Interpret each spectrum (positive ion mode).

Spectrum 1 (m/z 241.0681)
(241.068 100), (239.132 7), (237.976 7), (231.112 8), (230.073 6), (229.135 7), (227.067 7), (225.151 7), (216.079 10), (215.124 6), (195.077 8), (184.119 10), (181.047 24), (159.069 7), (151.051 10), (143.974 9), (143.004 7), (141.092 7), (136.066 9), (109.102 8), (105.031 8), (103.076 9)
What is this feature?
Tentative composition C9H14NaO6+. A better scan would help confirm this. Eluted at 3.1 min.

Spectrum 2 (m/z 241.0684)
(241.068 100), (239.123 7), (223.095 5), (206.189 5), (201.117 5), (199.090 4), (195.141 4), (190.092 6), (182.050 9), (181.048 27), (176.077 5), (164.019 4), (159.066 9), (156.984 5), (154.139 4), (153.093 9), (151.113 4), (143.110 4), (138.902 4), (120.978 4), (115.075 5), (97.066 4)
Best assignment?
Tentative composition C9H14NaO6+. A better scan would help confirm this. Eluted at 3.1 min.

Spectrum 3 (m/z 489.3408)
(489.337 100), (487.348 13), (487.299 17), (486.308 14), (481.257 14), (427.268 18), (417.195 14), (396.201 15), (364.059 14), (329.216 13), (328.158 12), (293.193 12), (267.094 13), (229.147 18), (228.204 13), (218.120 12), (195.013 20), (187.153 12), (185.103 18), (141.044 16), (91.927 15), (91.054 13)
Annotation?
Tentative composition C26H49O8+. Another ion of the same compound would help confirm this. Much of the strong signal is not assigned to this ion. Eluted at 5.8 min.

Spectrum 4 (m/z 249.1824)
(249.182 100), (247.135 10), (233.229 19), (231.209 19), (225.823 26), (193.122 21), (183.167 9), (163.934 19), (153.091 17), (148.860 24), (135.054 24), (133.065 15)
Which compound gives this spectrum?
The ion is C14H26NaO2+. Another ion of the same compound would help confirm this. Eluted at 6.6 min.

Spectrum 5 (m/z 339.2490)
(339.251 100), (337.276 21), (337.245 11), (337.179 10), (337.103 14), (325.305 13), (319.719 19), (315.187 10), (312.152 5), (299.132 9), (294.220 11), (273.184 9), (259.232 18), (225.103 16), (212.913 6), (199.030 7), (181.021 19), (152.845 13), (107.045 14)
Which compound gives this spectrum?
Tentative composition C18H36NaO4+. Another ion of the same compound would help confirm this. Eluted at 7.1 min.

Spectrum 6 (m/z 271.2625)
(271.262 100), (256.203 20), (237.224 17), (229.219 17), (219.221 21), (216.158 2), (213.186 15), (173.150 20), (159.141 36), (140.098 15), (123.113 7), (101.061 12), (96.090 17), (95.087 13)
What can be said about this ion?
Tentative composition C17H35O2+. A better scan would help confirm this. Eluted at 8.0 min.

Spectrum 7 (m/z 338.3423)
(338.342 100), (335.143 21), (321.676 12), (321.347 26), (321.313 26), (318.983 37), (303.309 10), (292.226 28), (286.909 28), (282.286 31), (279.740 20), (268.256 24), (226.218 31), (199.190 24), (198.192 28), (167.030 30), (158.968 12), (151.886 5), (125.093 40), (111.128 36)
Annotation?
Tentative composition C22H44NO+. A better scan would help confirm this. Much of the strong signal is not assigned to this ion. Eluted at 8.4 min.

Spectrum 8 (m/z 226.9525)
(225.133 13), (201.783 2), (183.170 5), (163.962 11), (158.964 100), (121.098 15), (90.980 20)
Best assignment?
Likely inorganic or metal-containing ion. (p = 0.65). Eluted at 9.4 min.

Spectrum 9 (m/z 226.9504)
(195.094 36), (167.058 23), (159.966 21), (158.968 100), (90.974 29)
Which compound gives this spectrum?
Likely inorganic or metal-containing ion. (p = 0.65). Eluted at 9.7 min.

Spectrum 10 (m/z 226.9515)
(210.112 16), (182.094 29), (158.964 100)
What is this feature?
Probably not a sample metabolite as such: salt cluster ion, C3H3O6Na4+. A better scan would help confirm this. (p = 0.94). Eluted at 9.8 min.

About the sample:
Source: Homo sapiens
Mass spectrometer: maXis
Preparation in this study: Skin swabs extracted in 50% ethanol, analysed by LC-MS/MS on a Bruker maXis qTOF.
Material: facial skin swab
Time: day 5
Dataset: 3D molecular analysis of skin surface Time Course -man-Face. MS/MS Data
